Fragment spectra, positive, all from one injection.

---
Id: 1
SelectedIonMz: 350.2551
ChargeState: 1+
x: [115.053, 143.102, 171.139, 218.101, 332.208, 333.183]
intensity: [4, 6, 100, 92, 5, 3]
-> Formula candidates: C17H36NO6+ (36% of fragment height). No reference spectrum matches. Eluted at 439 s.

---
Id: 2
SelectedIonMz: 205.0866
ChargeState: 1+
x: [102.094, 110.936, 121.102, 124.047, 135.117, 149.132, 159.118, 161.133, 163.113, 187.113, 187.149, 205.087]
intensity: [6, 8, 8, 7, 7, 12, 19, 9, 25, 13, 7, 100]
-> Tentative composition C12H13O3+. A better scan would help confirm this. Eluted at 417 s.

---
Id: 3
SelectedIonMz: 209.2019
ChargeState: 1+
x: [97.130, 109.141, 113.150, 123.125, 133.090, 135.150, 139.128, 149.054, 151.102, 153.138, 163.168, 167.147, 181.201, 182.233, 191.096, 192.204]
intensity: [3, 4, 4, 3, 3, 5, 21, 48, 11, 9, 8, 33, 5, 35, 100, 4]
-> Likely siloxane background ion. A better scan would help confirm this. Confidence 0.92. Eluted at 412 s.

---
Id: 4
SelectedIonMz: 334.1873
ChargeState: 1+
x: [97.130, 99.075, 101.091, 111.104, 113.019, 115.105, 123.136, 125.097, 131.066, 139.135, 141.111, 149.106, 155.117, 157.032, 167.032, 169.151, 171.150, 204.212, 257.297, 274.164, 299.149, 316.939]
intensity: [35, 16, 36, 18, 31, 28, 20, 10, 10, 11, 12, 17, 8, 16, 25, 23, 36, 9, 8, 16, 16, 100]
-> Tentative composition C15H28NO7+. A better scan would help confirm this. Some main peaks are unassigned, so the spectrum may be mixed. Eluted at 430 s.

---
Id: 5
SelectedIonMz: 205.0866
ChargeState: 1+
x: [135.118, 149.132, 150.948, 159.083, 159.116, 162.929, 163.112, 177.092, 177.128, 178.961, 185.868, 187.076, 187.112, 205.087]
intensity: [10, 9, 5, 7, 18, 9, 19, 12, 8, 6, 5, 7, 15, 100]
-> Tentative composition C12H13O3+. A better scan would help confirm this. Eluted at 457 s.

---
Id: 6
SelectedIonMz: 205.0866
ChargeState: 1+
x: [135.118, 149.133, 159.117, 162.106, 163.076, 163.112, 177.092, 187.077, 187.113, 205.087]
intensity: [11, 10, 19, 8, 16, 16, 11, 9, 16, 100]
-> Tentative composition C12H13O3+. A better scan would help confirm this. Eluted at 427 s.

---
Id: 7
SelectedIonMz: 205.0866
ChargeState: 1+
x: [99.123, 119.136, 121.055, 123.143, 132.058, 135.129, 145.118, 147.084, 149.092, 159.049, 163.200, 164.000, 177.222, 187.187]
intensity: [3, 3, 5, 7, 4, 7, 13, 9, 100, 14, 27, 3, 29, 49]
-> Tentative composition C12H13O3+. A better scan would help confirm this. Some main peaks are unassigned, so the spectrum may be mixed. Eluted at 457 s.

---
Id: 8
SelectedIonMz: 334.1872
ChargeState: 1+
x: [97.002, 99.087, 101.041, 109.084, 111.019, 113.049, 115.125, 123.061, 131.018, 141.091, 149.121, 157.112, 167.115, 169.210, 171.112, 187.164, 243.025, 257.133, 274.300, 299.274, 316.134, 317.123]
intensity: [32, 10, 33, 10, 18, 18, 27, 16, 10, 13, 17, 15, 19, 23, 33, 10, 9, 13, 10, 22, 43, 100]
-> Tentative composition C15H28NO7+. A better scan would help confirm this. Some main peaks are unassigned, so the spectrum may be mixed. Eluted at 441 s.

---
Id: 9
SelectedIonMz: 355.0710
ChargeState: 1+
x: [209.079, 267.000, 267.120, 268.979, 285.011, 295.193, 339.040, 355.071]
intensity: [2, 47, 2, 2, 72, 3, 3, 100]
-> Likely siloxane background ion. Confidence 0.95. Eluted at 449 s.

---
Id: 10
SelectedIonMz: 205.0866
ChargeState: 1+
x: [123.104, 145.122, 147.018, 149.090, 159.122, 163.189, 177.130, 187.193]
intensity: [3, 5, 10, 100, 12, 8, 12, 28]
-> Tentative composition C12H13O3+. A better scan would help confirm this. Some main peaks are unassigned, so the spectrum may be mixed. Eluted at 438 s.

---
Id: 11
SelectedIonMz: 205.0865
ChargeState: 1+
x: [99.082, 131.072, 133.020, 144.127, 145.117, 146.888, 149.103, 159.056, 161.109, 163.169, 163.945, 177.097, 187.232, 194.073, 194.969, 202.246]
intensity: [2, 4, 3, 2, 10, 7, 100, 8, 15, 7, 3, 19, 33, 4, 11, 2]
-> Tentative composition C12H13O3+. A better scan would help confirm this. Some main peaks are unassigned, so the spectrum may be mixed. Eluted at 448 s.

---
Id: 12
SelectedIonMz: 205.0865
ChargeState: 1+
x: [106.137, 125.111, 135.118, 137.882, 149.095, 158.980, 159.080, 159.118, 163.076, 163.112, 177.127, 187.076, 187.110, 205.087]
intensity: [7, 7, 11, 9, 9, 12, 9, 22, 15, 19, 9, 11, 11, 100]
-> Tentative composition C12H13O3+. Eluted at 447 s.

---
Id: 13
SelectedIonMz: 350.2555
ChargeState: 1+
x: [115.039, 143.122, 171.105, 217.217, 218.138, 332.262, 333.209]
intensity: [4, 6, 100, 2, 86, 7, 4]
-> Formula candidates: C17H36NO6+ (69% of fragment height). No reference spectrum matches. Eluted at 419 s.

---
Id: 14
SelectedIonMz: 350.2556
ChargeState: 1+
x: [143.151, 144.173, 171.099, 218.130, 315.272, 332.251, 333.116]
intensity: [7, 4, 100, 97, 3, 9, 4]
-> No formula scored well. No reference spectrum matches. Eluted at 400 s.

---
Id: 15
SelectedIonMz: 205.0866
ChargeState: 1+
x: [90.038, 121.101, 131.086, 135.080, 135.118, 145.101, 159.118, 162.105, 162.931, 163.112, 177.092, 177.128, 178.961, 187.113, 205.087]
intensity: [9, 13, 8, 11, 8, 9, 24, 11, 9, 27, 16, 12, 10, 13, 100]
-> Tentative composition C12H13O3+. A better scan would help confirm this. Eluted at 437 s.

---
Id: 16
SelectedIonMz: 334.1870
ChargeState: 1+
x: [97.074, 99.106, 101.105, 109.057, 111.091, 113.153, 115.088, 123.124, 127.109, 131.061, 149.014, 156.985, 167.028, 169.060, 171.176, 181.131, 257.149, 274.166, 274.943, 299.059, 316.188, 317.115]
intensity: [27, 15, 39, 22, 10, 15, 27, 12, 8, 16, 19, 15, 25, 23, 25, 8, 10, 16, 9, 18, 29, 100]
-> Tentative composition C15H28NO7+. A better scan would help confirm this. Some main peaks are unassigned, so the spectrum may be mixed. Eluted at 420 s.

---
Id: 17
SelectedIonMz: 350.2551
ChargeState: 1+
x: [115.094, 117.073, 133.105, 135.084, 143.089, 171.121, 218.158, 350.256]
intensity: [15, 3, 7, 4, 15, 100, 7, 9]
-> Formula candidates: C18H40NOS2+ (81% of fragment height). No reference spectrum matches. Eluted at 438 s.

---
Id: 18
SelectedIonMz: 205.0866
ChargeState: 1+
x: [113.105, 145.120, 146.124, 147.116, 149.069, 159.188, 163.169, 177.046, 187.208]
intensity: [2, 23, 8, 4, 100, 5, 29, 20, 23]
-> Tentative composition C12H13O3+. A better scan would help confirm this. Some main peaks are unassigned, so the spectrum may be mixed. Eluted at 428 s.

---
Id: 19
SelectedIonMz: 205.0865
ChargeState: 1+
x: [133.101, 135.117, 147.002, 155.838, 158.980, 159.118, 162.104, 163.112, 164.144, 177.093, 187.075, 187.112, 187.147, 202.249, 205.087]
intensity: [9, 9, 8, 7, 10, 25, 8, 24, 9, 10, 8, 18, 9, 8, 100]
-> Tentative composition C12H13O3+. A better scan would help confirm this. Eluted at 407 s.

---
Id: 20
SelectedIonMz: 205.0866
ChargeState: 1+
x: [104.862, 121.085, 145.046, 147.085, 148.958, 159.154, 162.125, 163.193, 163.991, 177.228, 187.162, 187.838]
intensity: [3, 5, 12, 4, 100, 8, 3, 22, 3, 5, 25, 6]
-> Tentative composition C12H13O3+. A better scan would help confirm this. Some main peaks are unassigned, so the spectrum may be mixed. Eluted at 417 s.

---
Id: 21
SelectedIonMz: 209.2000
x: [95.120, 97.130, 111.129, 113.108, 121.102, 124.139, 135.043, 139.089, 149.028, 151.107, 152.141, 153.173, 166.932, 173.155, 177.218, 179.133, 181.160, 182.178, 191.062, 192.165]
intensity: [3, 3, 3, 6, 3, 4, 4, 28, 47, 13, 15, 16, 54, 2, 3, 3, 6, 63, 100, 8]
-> Fragments with one fitting formula: 113.108 C6H13N2+. No formula scored well. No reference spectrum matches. Eluted at 462 s.

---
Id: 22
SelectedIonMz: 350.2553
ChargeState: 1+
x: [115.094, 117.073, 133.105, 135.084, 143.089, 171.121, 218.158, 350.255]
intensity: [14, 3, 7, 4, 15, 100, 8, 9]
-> Formula candidates: C18H40NOS2+ (83% of fragment height). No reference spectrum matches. Eluted at 428 s.

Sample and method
Acquired on: LTQ Velos ETD
Study design: Cerebrospinal fluid from patients with undiagnosed diseases, their relatives and a reference population of people with no known metabolic disease was analysed by lipidomics and metabolomics. Each patient is compared against the reference population to find outlying metabolites and lipids.
This injection: run type: blank; method: LC-MS/MS lipidomics, positive mode
Data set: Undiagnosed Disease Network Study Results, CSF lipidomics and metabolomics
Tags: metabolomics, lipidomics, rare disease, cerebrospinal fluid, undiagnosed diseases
